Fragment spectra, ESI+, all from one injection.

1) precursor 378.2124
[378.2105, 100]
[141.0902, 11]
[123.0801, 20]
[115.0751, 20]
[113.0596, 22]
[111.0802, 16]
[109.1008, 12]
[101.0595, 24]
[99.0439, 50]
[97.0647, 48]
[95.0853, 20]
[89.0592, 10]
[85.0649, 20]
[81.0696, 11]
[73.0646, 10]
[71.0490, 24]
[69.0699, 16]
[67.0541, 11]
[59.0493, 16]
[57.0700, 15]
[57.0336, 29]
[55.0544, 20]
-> Likely formula C17H28O8 ([M+NH4]+, ion C17H32NO8+). A better scan would help confirm this. Elutes at 6.0 min. Collision energy 32.
Fragment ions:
378.2105: precursor
141.0902: C8H13O2+
115.0751: C6H11O2+
113.0596: C6H9O2+
111.0802: C7H11O+
109.1008: C8H13+
101.0595: C5H9O2+
99.0439: C5H7O2+
97.0647: C6H9O+
95.0853: C7H11+
89.0592: C4H9O2+
85.0649: C5H9O+
81.0696: C6H9+
73.0646: C4H9O+
71.0490: C4H7O+
69.0699: C5H9+
67.0541: C5H7+
59.0493: C3H7O+
57.0700: C4H9+
57.0336: C3H5O+
55.0544: C4H7+

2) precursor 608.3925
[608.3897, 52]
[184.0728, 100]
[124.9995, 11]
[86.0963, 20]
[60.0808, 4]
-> Tentatively the lipid PC 22:1;O (C30H58NO9P, [M+H]+). Elutes at 5.9 min. Collision energy 32.
Fragment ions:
608.3897: precursor
184.0728: C5H15NO4P+
124.9995: C2H6O4P+
86.0963: C5H12N+

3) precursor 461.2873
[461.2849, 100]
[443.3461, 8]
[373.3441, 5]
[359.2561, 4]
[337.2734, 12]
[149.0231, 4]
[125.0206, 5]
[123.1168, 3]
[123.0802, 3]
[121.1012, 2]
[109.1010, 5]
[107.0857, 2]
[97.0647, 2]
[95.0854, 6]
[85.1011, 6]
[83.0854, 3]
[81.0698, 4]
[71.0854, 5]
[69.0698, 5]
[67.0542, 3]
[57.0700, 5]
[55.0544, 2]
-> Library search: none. No confident formula. By mass alone: 109.1010 C8H13+, 107.0857 C8H11+, 95.0854 C7H11+, 85.1011 C6H13+, 83.0854 C6H11+, 81.0698 C6H9+, 71.0854 C5H11+, 69.0698 C5H9+, 67.0542 C5H7+, 57.0700 C4H9+, 55.0544 C4H7+. Elutes at 5.8 min. Collision energy 32.

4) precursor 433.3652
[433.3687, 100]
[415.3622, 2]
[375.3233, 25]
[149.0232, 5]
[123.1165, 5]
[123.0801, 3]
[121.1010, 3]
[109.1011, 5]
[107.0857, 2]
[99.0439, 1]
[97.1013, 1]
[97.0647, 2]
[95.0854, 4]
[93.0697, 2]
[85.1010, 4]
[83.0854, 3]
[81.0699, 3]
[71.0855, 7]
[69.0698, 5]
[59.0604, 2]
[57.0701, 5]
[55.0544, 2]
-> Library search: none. Tentative formulas, best first: C26H50NaO3+ 0.11. By mass alone: 109.1011 C8H13+, 107.0857 C8H11+, 97.1013 C7H13+, 95.0854 C7H11+, 93.0697 C7H9+, 85.1010 C6H13+, 83.0854 C6H11+, 81.0699 C6H9+, 71.0855 C5H11+, 69.0698 C5H9+, 59.0604 C2H7N2+, 57.0701 C4H9+, 55.0544 C4H7+. Elutes at 5.9 min. Collision energy 32.

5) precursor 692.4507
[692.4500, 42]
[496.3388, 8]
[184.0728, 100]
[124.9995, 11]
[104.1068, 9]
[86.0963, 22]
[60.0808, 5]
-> Ion formula probably C35H67NO10P+. Elutes at 5.9 min. Collision energy 32.
Fragment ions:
692.4500: precursor
496.3388: C24H51NO7P+ (loss of C11H16O3)
184.0728: C5H15NO4P+
124.9995: C2H6O4P+
104.1068: C5H14NO+
86.0963: C5H12N+
60.0808: C3H10N+

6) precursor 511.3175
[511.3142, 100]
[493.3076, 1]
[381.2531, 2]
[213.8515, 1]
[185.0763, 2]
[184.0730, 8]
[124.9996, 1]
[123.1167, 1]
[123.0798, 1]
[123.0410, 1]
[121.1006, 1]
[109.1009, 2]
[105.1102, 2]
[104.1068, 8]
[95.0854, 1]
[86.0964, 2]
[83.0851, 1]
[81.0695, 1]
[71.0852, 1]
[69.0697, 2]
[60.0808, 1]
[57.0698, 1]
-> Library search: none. No confident formula. Mass differences fit H2O to 493.3076. By mass alone: 109.1009 C8H13+, 104.1068 C5H14NO+, 95.0854 C7H11+, 86.0964 C5H12N+, 83.0851 C6H11+, 81.0695 C6H9+, 71.0852 C5H11+, 69.0697 C5H9+, 60.0808 C3H10N+, 57.0698 C4H9+. Possible markers: 104.1068 (choline). Elutes at 6.0 min. Collision energy 32.

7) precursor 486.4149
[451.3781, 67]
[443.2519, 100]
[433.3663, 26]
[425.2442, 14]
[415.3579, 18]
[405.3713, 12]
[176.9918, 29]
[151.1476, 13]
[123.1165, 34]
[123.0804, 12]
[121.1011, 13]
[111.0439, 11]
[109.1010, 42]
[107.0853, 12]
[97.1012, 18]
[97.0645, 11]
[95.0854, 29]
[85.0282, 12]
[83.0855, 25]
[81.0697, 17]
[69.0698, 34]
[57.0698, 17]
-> Likely formula C28H52O5 ([M+NH4]+, ion C28H56NO5+). Elutes at 5.9 min. Collision energy 32.
Fragment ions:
451.3781: C28H51O4+ (loss of H2O + NH3)
433.3663: C28H49O3+ (loss of 2 H2O + NH3)
415.3579: C28H47O2+ (loss of H9NO3)
405.3713: C27H49O2+ (loss of CH7NO3)
151.1476: C11H19+
111.0439: C6H7O2+
109.1010: C8H13+
107.0853: C8H11+
97.1012: C7H13+
97.0645: C6H9O+
95.0854: C7H11+
85.0282: C4H5O2+
83.0855: C6H11+
81.0697: C6H9+
69.0698: C5H9+
57.0698: C4H9+

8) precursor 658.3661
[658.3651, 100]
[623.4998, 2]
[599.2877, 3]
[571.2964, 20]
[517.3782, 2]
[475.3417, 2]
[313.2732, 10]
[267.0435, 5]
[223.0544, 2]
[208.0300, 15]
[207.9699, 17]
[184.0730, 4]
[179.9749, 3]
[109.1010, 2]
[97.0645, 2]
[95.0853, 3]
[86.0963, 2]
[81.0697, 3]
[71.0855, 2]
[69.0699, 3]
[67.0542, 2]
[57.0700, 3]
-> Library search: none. No confident formula. By mass alone: 109.1010 C8H13+, 95.0853 C7H11+, 86.0963 C5H12N+, 81.0697 C6H9+, 71.0855 C5H11+, 69.0699 C5H9+, 67.0542 C5H7+, 57.0700 C4H9+. Elutes at 6.0 min. Collision energy 32.

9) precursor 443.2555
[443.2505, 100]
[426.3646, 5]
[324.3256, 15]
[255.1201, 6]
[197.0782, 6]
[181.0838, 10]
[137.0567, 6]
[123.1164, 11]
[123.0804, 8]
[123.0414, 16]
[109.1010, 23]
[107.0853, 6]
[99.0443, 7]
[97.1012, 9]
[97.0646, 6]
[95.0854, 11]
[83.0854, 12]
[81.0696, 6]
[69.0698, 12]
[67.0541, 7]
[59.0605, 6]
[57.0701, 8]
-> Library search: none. No confident formula. By mass alone: 109.1010 C8H13+, 107.0853 C8H11+, 99.0443 C5H7O2+, 97.1012 C7H13+, 95.0854 C7H11+, 83.0854 C6H11+, 81.0696 C6H9+, 69.0698 C5H9+, 67.0541 C5H7+, 59.0605 C2H7N2+, 57.0701 C4H9+. Elutes at 5.9 min. Collision energy 32.

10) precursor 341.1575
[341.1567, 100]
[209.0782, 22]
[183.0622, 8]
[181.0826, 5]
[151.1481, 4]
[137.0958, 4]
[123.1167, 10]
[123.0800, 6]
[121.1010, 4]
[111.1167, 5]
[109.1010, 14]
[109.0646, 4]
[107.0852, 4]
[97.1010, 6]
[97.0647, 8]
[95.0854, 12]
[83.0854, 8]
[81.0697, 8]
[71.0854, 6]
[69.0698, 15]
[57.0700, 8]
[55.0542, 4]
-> Ion formula probably C15H26NaO7+. This spectrum alone may not be enough to confirm it. Elutes at 5.9 min. Collision energy 32.
Fragment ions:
341.1567: precursor
209.0782: C9H14NaO4+ (loss of C6H12O3)
183.0622: C7H12NaO4+ (loss of C8H14O3)
181.0826: C8H14NaO3+ (loss of C7H12O4)
151.1481: C11H19+ (loss of C4H7NaO7)
137.0958: C9H13O+
111.1167: C8H15+
109.1010: C8H13+
109.0646: C7H9O+
107.0852: C8H11+
97.1010: C7H13+
97.0647: C6H9O+
95.0854: C7H11+
83.0854: C6H11+
81.0697: C6H9+
71.0854: C5H11+
69.0698: C5H9+
57.0700: C4H9+
55.0542: C4H7+

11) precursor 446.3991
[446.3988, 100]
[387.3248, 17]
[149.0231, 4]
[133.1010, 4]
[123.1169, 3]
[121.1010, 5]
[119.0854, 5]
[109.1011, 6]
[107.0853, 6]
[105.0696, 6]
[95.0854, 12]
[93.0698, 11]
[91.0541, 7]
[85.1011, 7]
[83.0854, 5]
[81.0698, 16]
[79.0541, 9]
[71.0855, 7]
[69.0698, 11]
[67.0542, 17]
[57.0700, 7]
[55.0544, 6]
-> Ion formula probably C29H52NO2+. Elutes at 6.0 min. Collision energy 32.
Fragment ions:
446.3988: precursor
387.3248: C26H43O2+ (loss of C3H9N)
133.1010: C10H13+
119.0854: C9H11+
109.1011: C8H13+
107.0853: C8H11+
105.0696: C8H9+
95.0854: C7H11+
93.0698: C7H9+
91.0541: C7H7+
85.1011: C6H13+
83.0854: C6H11+
81.0698: C6H9+
79.0541: C6H7+
71.0855: C5H11+
69.0698: C5H9+
67.0542: C5H7+
57.0700: C4H9+
55.0544: C4H7+

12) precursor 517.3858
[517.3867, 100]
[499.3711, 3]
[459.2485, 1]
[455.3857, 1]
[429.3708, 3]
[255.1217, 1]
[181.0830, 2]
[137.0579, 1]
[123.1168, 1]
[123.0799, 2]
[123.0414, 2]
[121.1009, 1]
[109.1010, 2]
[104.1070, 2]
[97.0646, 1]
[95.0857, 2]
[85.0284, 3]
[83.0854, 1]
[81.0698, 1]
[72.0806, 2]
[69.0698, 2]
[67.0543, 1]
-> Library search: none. No confident formula. By mass alone: 109.1010 C8H13+, 104.1070 C5H14NO+, 95.0857 C7H11+, 85.0284 C4H5O2+, 83.0854 C6H11+, 81.0698 C6H9+, 72.0806 C4H10N+, 69.0698 C5H9+, 67.0543 C5H7+. Possible markers: 104.1070 (choline). Elutes at 5.9 min. Collision energy 32.

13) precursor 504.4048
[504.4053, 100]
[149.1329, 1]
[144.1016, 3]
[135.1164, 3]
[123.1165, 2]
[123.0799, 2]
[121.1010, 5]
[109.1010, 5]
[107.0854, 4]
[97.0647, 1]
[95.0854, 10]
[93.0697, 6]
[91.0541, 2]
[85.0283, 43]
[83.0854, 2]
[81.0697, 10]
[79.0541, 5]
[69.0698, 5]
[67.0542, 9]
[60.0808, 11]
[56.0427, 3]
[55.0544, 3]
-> Composition C31H54NO4+; not identified further. Elutes at 5.9 min. Collision energy 32.
Fragment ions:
504.4053: precursor
144.1016: C7H14NO2+
135.1164: C10H15+
109.1010: C8H13+
107.0854: C8H11+
95.0854: C7H11+
93.0697: C7H9+
85.0283: C4H5O2+
83.0854: C6H11+
81.0697: C6H9+
79.0541: C6H7+
69.0698: C5H9+
67.0542: C5H7+
60.0808: C3H10N+
55.0544: C4H7+

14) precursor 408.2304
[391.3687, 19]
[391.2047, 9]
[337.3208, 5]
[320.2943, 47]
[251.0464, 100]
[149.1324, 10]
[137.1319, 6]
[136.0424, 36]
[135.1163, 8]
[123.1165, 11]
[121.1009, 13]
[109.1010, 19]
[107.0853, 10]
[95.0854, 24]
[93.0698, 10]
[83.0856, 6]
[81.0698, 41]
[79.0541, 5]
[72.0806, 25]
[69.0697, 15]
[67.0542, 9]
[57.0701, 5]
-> Ion formula probably C22H35NO4P+. The spectrum may be mixed. Elutes at 6.0 min. Collision energy 32.
Fragment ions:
391.2047: C22H32O4P+ (loss of NH3)
251.0464: C12H12O4P+ (loss of C10H23N)
149.1324: C11H17+
137.1319: C10H17+
135.1163: C10H15+
109.1010: C8H13+
107.0853: C8H11+
95.0854: C7H11+
93.0698: C7H9+
83.0856: C6H11+
81.0698: C6H9+
79.0541: C6H7+
69.0697: C5H9+
67.0542: C5H7+
57.0701: C4H9+

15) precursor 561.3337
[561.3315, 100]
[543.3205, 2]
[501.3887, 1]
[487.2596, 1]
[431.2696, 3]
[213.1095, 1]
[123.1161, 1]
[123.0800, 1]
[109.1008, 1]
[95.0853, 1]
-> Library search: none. No confident formula. Mass differences fit H2O to 543.3205. By mass alone: 109.1008 C8H13+, 95.0853 C7H11+. Elutes at 6.0 min. Collision energy 32.

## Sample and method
Source: Mus musculus
MS platform: Thermo Q Exactive HF hybrid Orbitrap
Medium: standard chow diet
Material: liver
Data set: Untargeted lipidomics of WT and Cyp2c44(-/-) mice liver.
